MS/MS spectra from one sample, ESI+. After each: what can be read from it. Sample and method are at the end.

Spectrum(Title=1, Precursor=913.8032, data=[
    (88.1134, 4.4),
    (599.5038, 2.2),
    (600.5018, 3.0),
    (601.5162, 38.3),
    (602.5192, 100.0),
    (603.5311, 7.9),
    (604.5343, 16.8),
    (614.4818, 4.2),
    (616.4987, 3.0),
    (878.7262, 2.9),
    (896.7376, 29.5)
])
Tentative composition C58H106NO6+. What was isolated is the M+1 isotope of that ion. Retention 590 s.

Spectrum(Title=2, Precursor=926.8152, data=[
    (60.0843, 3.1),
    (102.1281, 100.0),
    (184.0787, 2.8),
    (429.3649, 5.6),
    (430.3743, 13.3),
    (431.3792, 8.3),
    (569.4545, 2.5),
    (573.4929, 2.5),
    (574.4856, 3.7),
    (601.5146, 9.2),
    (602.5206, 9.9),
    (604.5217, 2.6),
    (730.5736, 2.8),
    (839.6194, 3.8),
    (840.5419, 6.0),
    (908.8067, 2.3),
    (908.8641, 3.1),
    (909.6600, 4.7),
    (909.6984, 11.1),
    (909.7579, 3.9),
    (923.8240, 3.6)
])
The ion is C59H108NO6+. Class: Glycerolipids. This scan alone may not settle the call. (p = 0.95). Retention 590 s.
Annotated peaks: 601.5146 C39H69O4+

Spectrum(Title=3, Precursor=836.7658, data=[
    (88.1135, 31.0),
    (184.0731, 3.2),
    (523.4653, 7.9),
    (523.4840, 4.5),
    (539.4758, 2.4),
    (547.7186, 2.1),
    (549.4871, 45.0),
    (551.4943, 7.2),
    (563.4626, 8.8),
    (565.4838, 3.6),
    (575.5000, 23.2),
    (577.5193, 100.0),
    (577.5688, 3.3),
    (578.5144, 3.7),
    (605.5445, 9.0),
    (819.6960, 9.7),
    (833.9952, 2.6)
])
Likely formula C52H98O6 ([M+NH4]+, ion C52H102NO6+). Class: Glycerolipids. This scan alone may not settle the call. (p = 0.75). Retention 592 s.
Annotated peaks: 577.5193 C37H69O4+; 549.4871 C35H65O4+

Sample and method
Source: Homo sapiens
Clinical group: metabolic syndrome
Time: visit 3
Material: plasma
Dataset: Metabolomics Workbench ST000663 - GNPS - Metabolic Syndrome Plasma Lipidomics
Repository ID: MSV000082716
